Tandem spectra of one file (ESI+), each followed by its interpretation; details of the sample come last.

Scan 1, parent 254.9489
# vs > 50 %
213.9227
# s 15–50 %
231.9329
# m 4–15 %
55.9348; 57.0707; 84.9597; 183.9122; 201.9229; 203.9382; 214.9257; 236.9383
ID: Reads as inorganic or metal-containing ion. (p = 0.80). Observed at 1.0 min.

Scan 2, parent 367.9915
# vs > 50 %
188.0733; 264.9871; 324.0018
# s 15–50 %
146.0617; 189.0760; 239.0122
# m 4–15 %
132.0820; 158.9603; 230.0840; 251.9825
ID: Reads as metal adduct ion. This scan alone may not settle the call. (p = 0.76). Observed at 1.0 min.

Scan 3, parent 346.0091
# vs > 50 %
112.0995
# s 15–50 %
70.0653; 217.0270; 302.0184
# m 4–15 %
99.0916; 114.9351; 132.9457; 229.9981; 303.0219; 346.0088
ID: Mass differences fit CO2 to 302.0184. By mass alone: 99.0916 C5H11N2+, 70.0653 C4H8N+. Observed at 0.9 min.

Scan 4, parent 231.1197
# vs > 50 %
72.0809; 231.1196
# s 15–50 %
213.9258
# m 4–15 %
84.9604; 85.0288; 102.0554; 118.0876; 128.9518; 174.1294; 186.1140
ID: No annotation. Observed at 0.9 min.

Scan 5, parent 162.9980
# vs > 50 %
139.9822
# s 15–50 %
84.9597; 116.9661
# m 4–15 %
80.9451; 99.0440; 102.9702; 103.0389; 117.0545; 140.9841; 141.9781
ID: Reads as inorganic or metal-containing ion. This scan alone may not settle the call. (p = 0.78). Observed at 0.9 min.

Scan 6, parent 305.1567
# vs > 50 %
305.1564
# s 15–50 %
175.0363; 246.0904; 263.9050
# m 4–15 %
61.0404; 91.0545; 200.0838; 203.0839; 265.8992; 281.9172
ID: Ion formula C12H26NaO7+; adduct and structure open. Another ion of the same compound would help confirm this. Observed at 0.9 min.

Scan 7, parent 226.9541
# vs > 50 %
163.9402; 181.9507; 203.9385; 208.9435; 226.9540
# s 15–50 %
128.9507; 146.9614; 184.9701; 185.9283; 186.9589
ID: Reads as inorganic or metal-containing ion. (p = 0.80). Observed at 1.0 min.

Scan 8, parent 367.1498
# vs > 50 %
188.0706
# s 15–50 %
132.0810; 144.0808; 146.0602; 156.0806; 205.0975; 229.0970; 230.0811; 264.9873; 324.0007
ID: Mass differences fit C6H10O5 to 205.0975. Tentatively Tryptophan 2-C-mannoside, NC(Cc1c(C2OC(CO)C(O)C(O)C2O)[nH]c2ccccc12)C(=O)O (C17H22N2O7, [M+H]+). (p = 0.54). Observed at 0.9 min.
Possible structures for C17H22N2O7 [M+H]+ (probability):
- Tryptophan 2-C-mannoside, NC(Cc1c(C2OC(CO)C(O)C(O)C2O)[nH]c2ccccc12)C(=O)O, p=0.54
- 1-beta-D-Glucopyranosyl-L-tryptophan, NC(Cc1cn(C2OC(CO)C(O)C(O)C2O)c2ccccc12)C(=O)O, p=0.17
- other, p=0.29

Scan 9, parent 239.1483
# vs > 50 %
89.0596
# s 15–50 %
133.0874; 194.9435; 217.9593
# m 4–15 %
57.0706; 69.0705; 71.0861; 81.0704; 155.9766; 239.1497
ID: [M+H]+ of C10H22O6, probably pentaethylene glycol, OCCOCCOCCOCCOCCO. Likely class: Organooxygen compounds. (p = 0.74). Observed at 0.8 min.
Possible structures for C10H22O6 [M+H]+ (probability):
- pentaethylene glycol, OCCOCCOCCOCCOCCO, p=0.74
- other, p=0.26

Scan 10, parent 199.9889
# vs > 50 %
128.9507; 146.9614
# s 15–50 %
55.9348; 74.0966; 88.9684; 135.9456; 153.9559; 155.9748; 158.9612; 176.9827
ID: Reads as inorganic or metal-containing ion. (p = 0.80). Observed at 0.9 min.

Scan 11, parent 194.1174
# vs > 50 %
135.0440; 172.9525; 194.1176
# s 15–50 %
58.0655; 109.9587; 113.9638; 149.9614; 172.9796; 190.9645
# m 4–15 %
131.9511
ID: Mass differences fit C3H9N to 135.0440. Best ion formula, uncertain: C11H16NO2+. Some main peaks are unassigned, so the spectrum may be mixed. Observed at 0.9 min.

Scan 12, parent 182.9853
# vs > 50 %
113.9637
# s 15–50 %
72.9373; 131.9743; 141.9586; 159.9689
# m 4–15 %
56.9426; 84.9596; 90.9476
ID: Reads as inorganic or metal-containing ion. (p = 0.80). Observed at 0.9 min.

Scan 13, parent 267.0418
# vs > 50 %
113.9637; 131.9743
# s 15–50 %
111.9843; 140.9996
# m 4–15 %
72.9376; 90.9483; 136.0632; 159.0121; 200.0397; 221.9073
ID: Reads as iron adduct ion (FeC10H15N2O3+). (p = 0.91). Observed at 0.9 min.

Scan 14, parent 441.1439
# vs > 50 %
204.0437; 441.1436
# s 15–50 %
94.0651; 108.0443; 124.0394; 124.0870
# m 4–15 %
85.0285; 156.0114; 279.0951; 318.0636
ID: [M+H]+ of C18H24N4O7S, probably Cc1cc(C)nc(NS(=O)(=O)c2ccc(NC3OC(CO)C(O)C(O)C3O)cc2)n1. Likely class: Benzene and substituted derivatives. (p = 0.72). Observed at 0.9 min.
Possible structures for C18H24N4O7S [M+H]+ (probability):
- Cc1cc(C)nc(NS(=O)(=O)c2ccc(NC3OC(CO)C(O)C(O)C3O)cc2)n1, p=0.72
- other, p=0.28

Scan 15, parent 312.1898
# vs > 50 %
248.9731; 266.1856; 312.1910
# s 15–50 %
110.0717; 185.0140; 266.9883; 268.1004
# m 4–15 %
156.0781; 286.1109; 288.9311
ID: Mass differences fit CH2O2 to 266.1856. Observed at 0.9 min.

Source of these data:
Organism or sample type: Homo sapiens
Acquired on: Q Exactive
Preparation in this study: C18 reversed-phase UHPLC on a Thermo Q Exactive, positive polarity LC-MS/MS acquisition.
Material: blood plasma
Method: C18 RP-UHPLC, positive mode, Q Exactive
Data set: ONR HumanStudy
Repository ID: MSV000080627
